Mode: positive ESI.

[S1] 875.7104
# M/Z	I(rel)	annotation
218.1189	1
239.7957	1
473.6733	1
498.0497	1
502.1673	1
595.4693	2	C37H64NaO4+
597.4864	4
619.4695	2	C39H64NaO4+
875.7092	100	C55H96NaO6+ (precursor)
Best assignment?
Tentative composition C55H96NaO6+. Eluted at 687 s. Energy setting: 23.

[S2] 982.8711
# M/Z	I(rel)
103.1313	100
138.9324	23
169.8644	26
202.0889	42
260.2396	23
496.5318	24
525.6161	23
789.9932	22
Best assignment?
Tentative composition C63H114NO6+. What was isolated is the M+2 isotope of that ion. Eluted at 686 s. Energy setting: 23.

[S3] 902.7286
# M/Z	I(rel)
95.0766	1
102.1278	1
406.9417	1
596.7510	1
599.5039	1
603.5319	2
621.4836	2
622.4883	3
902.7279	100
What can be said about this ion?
The ion is C57H98NaO6+. What was isolated is the M+1 isotope of that ion. Eluted at 686 s. Energy setting: 23.

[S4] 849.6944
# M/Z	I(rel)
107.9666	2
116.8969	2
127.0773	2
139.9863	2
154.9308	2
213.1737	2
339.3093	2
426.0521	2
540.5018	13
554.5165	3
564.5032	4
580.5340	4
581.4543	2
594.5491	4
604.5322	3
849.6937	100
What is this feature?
Tentative composition C53H94NaO6+. This scan alone may not settle the call. Eluted at 687 s. Energy setting: 23.

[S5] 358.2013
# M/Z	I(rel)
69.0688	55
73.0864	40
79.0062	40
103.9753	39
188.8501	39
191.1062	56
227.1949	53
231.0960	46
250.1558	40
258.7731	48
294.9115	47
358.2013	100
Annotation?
Tentative composition C21H28NO4+. Eluted at 686 s. Energy setting: 23.

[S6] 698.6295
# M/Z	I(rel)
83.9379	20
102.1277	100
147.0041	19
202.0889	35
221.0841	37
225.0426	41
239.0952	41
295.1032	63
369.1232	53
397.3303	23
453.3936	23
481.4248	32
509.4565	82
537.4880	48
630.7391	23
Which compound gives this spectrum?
The ion is C42H84NO6+. Eluted at 687 s. Energy setting: 23.

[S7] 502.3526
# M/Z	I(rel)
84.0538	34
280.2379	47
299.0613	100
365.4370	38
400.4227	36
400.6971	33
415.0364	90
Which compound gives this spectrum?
Reads as siloxane background ion. This scan alone may not settle the call. (p = 0.93). Eluted at 685 s. Energy setting: 23.

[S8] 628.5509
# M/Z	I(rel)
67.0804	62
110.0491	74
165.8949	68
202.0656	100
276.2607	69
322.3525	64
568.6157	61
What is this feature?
Tentative composition C37H74NO6+. This scan alone may not settle the call. Some main peaks are unassigned, so the spectrum may be mixed. Eluted at 686 s. Energy setting: 23.

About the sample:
Organism or sample type: Homo sapiens
Instrument: Thermo Orbitrap Exploris 240
Material: cultured fibroblast cells
Time: 72 hours post infection
Strain: HFF-hTERT fibroblasts
Treatment: mock infection
Sample: infection status: Uninfected; chromatography: Reversed phase; Phenomenex Kinetex C18 (100 x 2.1mm,2.6um)
Title: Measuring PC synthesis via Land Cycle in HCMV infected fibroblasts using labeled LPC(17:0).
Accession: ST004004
